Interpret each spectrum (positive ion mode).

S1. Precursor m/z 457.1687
209.115(15%) "C10H18NaO3+", 229.155(4%), 353.158(3%) "C16H26NaO7+", 371.168(24%) "C16H28NaO8+", 413.179(60%) "C18H30NaO9+", 457.169(100%) "C19H30NaO11+ (precursor)"
Annotation: Ion C19H30NaO11+, likely [M+Na]+ of C19H30O11; structure open. This scan alone may not settle the call. tR 9.3 min.

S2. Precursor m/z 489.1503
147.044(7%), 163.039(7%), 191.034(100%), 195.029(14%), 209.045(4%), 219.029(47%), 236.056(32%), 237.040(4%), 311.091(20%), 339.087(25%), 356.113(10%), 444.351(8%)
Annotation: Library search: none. Tentative formulas, best first: C23H25N2O10+, score 0.44. tR 9.5 min.

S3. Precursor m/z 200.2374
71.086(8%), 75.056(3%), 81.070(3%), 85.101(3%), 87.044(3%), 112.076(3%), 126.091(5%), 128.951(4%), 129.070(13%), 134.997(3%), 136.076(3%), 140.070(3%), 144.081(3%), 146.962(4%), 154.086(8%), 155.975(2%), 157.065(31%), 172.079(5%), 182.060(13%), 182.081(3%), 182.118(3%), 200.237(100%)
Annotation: Tentative composition C13H30N+. tR 9.6 min.

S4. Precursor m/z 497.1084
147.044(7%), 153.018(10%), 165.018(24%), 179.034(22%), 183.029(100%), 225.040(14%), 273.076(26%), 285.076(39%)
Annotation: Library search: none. Tentative formulas, best first: C25H21O11+, score 0.87. Under C25H21O11+: fragments: 285.076 C16H13O5+, 273.076 C15H13O5+, 225.040 C10H9O6+, 183.029 C8H7O5+, 179.034 C9H7O4+, 165.018 C8H5O4+, 153.018 C7H5O4+, 147.044 C9H7O2+. tR 9.6 min.

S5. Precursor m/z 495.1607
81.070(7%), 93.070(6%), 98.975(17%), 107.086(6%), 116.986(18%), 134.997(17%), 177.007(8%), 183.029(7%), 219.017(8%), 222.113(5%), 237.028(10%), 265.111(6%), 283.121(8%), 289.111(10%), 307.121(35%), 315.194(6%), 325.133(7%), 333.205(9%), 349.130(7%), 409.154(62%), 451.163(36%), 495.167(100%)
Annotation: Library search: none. No formula scored well. By mass alone: 107.086 C8H11+, 93.070 C7H9+, 81.070 C6H9+. tR 9.7 min.

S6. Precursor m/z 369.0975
179.034(35%) "C9H7O4+", 203.034(12%) "C11H7O4+", 207.029(6%) "C10H7O5+", 222.113(13%), 231.029(10%) "C12H7O5+", 249.040(100%) "C12H9O6+", 351.087(18%) "C20H15O6+", 369.098(11%) "C20H17O7+ (precursor)"
Annotation: Ion C20H17O7+, likely [M+H]+ of C20H16O7; structure open. tR 9.7 min.

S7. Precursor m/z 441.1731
93.070(2%) "C7H9+", 147.044(15%) "C9H7O2+", 165.018(14%) "C8H5O4+", 183.029(38%) "C8H7O5+", 191.034(2%) "C10H7O4+", 227.053(2%) "C8H12NaO6+", 269.136(3%) "C12H22NaO5+", 285.076(12%) "C16H13O5+", 289.057(2%), 289.107(11%) "C16H17O5+", 321.062(2%), 321.133(11%) "C17H21O6+", 355.173(10%) "C16H28NaO7+", 379.174(5%) "C18H28NaO7+", 397.184(39%) "C18H30NaO8+", 423.163(7%) "C19H28NaO9+", 441.175(100%) "C19H30NaO10+ (precursor)"
Annotation: Ion C19H30NaO10+, likely [M+Na]+ of C19H30O10; structure open. This scan alone may not settle the call. tR 10.0 min.

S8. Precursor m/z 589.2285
109.101(10%) "C8H13+", 147.044(23%) "C9H7O2+", 153.018(43%) "C7H5O4+", 171.029(64%) "C7H7O5+", 173.117(10%) "C9H17O3+", 273.076(100%) "C15H13O5+", 447.348(4%)
Annotation: Tentative composition C30H37O12+. tR 10.2 min.

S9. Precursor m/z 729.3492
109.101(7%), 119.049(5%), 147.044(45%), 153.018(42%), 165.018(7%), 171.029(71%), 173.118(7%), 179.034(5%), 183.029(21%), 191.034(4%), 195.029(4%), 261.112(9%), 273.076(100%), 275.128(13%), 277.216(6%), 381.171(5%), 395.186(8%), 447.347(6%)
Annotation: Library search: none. Tentative formulas, best first: C39H53O13+, score 0.77. Top candidate: [M+H]+ of C39H52O13. Under C39H53O13+: main product ions: 447.347 C28H47O4+, 395.186 C24H27O5+, 381.171 C23H25O5+, 277.216 C18H29O2+, 275.128 C16H19O4+, 273.076 C15H13O5+, 261.112 C15H17O4+, 195.029 C9H7O5+, 191.034 C10H7O4+, 183.029 C8H7O5+, 179.034 C9H7O4+, 173.118 C9H17O3+, 171.029 C7H7O5+, 165.018 C8H5O4+, 153.018 C7H5O4+, 147.044 C9H7O2+, 119.049 C8H7O+, 109.101 C8H13+. tR 10.2 min.

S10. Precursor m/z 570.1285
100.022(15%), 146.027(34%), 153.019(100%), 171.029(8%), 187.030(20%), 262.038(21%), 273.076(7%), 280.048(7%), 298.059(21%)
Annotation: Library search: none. Tentative formulas, best first: C24H28NO13S+, score 0.90. Top candidate: [M+NH4]+ of C24H24O13S. Under C24H28NO13S+: fragments: 298.059 C9H16NO8S+, 280.048 C9H14NO7S+, 273.076 C15H13O5+, 262.038 C9H12NO6S+, 171.029 C7H7O5+, 153.019 C7H5O4+. tR 10.5 min.

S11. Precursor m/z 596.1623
121.029(17%) "C7H5O2+", 147.044(18%) "C9H7O2+", 153.018(26%) "C7H5O4+", 165.018(29%) "C8H5O4+", 177.019(20%) "C9H5O4+", 183.029(84%) "C8H7O5+", 191.034(33%) "C10H7O4+", 195.029(73%) "C9H7O5+", 218.022(20%) "C11H6O5+•", 219.029(100%) "C11H7O5+", 231.029(62%) "C12H7O5+", 236.032(15%) "C11H8O6+•", 249.040(64%) "C12H9O6+", 285.076(50%) "C16H13O5+", 293.029(17%) "C13H9O8+", 297.076(24%) "C17H13O5+", 311.040(37%) "C13H11O9+", 338.079(42%) "C19H14O6+•", 339.087(44%) "C19H15O6+", 351.087(28%) "C20H15O6+", 413.087(19%) "C21H17O9+", 431.098(39%) "C21H19O10+"
Annotation: Tentative composition C26H30NO15+. tR 10.7 min.

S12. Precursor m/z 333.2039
79.055(1%) "C6H7+", 81.070(2%) "C6H9+", 91.054(25%) "C7H7+", 92.058(3%), 93.070(2%) "C7H9+", 95.049(1%) "C6H7O+", 95.086(2%) "C7H11+", 105.070(2%) "C8H9+", 107.086(2%) "C8H11+", 109.101(1%) "C8H13+", 119.049(4%) "C8H7O+", 119.086(2%) "C9H11+", 121.101(2%) "C9H13+", 123.080(1%) "C8H11O+", 133.102(1%) "C10H13+", 145.102(1%) "C11H13+", 147.044(25%) "C9H7O2+", 240.268(8%), 241.272(2%), 315.194(2%) "C18H28NaO3+", 333.204(100%) "C18H30NaO4+ (precursor)"
Annotation: Ion C18H30NaO4+, likely [M+Na]+ of C18H30O4; structure open. This scan alone may not settle the call. tR 10.9 min.

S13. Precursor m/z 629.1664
147.044(7%) "C9H7O2+", 153.018(6%) "C7H5O4+", 163.039(5%) "C9H7O3+", 191.034(100%) "C10H7O4+", 195.029(16%) "C9H7O5+", 209.045(6%) "C10H9O5+", 219.029(23%) "C11H7O5+", 237.040(72%) "C11H9O6+", 273.076(13%) "C15H13O5+", 311.091(12%) "C18H15O5+", 339.087(4%) "C19H15O6+", 357.098(15%) "C19H17O7+"
Annotation: Ion C34H29O12+, likely [M+H]+ of C34H28O12; structure open. tR 11.1 min.

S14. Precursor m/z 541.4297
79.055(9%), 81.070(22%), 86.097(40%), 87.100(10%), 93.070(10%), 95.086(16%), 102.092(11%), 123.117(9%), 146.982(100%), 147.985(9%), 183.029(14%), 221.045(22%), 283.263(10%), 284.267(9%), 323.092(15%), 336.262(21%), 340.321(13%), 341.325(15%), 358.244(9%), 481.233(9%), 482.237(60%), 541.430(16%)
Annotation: The ion is C31H58NO6+. The selected precursor is its M+1 isotope peak. tR 11.4 min.

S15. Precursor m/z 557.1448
141.019(4%) "C6H5O4+", 165.019(26%) "C8H5O4+", 183.029(100%) "C8H7O5+", 285.076(57%) "C16H13O5+", 331.082(10%) "C17H15O7+"
Annotation: Ion C31H25O10+, likely [M+H]+ of C31H24O10; structure open. tR 11.4 min.
Chance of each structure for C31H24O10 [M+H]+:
- O=C1CC(c2ccc(O)cc2)Oc2cc(O)c(Cc3c(O)cc(O)c4c3OC(c3ccc(O)cc3)CC4=O)c(O)c21 (in silico), p=0.10
- O=C(C=Cc1ccc(O)cc1)c1c(O)cc(O)c(Cc2c(O)cc(O)c(C(=O)C=Cc3ccc(O)cc3)c2O)c1O (in silico), p=0.09
- something else, p=0.81

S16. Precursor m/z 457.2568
95.086(2%) "C7H11+", 105.070(1%) "C8H9+", 123.042(2%) "C5H8NaO2+", 187.037(13%) "C9H8NaO3+", 293.209(24%) "C16H30NaO3+", 457.257(100%) "C25H38NaO6+ (precursor)"
Annotation: Ion C25H38NaO6+, likely [M+Na]+ of C25H38O6; structure open. tR 11.5 min.

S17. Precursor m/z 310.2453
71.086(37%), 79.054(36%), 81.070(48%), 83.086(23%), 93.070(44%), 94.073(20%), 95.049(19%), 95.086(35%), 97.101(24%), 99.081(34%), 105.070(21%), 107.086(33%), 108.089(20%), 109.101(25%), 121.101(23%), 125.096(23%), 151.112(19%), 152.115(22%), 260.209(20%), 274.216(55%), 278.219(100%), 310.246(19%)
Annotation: Tentative composition C19H33O3+. The selected precursor is its M+1 isotope peak. tR 11.6 min.

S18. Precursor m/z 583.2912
109.101(5%) "C8H13+", 119.049(8%) "C8H7O+", 147.044(100%) "C9H7O2+", 153.019(6%) "C7H5O4+", 177.019(18%) "C9H5O4+", 179.034(15%) "C9H7O4+", 183.029(6%) "C8H7O5+", 191.034(4%) "C10H7O4+", 195.029(8%) "C9H7O5+", 259.097(14%) "C15H15O4+", 273.076(5%) "C15H13O5+", 277.107(33%) "C15H17O5+", 297.075(47%) "C17H13O5+", 313.107(20%) "C18H17O5+", 331.117(13%) "C18H19O6+", 379.155(12%) "C23H23O5+", 401.232(5%) "C24H33O5+", 445.223(13%) "C25H33O7+", 451.175(11%) "C26H27O7+"
Annotation: Tentative composition C33H43O9+. tR 11.7 min.

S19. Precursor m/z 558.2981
71.073(10%), 81.070(6%) "C6H9+", 86.097(97%) "C5H12N+", 104.107(8%) "C5H14NO+", 162.956(86%) "C2H5KO4P+", 183.029(6%), 286.078(4%), 331.081(5%), 337.274(8%) "C21H37O3+", 499.223(100%) "C23H41KO7P+", 558.296(49%) "C26H50KNO7P+ (precursor)"
Annotation: Ion C26H50KNO7P+, likely [M+K]+ of C26H50NO7P; structure open. tR 12.0 min.

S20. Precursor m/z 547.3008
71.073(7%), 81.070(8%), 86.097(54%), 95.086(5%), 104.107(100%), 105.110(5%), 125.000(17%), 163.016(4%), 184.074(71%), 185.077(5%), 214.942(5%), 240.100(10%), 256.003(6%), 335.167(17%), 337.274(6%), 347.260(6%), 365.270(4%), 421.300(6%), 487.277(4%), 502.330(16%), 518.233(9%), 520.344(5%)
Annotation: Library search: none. No formula scored well. By mass alone: 104.107 C5H14NO+, 95.086 C7H11+, 86.097 C5H12N+, 81.070 C6H9+. Often a marker: 104.107 (choline); isomers are possible. tR 12.0 min.

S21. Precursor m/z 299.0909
179.034(100%) "C9H7O4+", 197.045(16%) "C9H9O5+", 299.091(13%) "C17H15O5+ (precursor)"
Annotation: Tentative composition C17H15O5+. tR 12.0 min.

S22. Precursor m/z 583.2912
91.054(4%) "C7H7+", 109.101(4%) "C8H13+", 119.049(10%) "C8H7O+", 147.044(100%) "C9H7O2+", 153.018(4%) "C7H5O4+", 165.019(40%) "C8H5O4+", 177.019(8%) "C9H5O4+", 179.034(4%) "C9H7O4+", 183.029(92%) "C8H7O5+", 191.034(6%) "C10H7O4+", 235.097(26%) "C13H15O4+", 277.107(5%) "C15H17O5+", 285.076(47%) "C16H13O5+", 289.108(4%) "C16H17O5+", 291.122(9%) "C16H19O5+", 297.076(8%) "C17H13O5+", 355.155(26%) "C21H23O5+", 397.165(4%) "C23H25O6+", 427.217(8%), 445.223(6%) "C25H33O7+", 447.348(4%)
Annotation: Tentative composition C33H43O9+. tR 12.3 min.

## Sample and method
Organism: Solanum lycopersicum
Instrument: Q Exactive
Sample: material: Core; method: Scherzo column, positive ESI, Q Exactive; extract: methanol-water (1:1)
Dataset: Tomato Endophyte Positive Mode
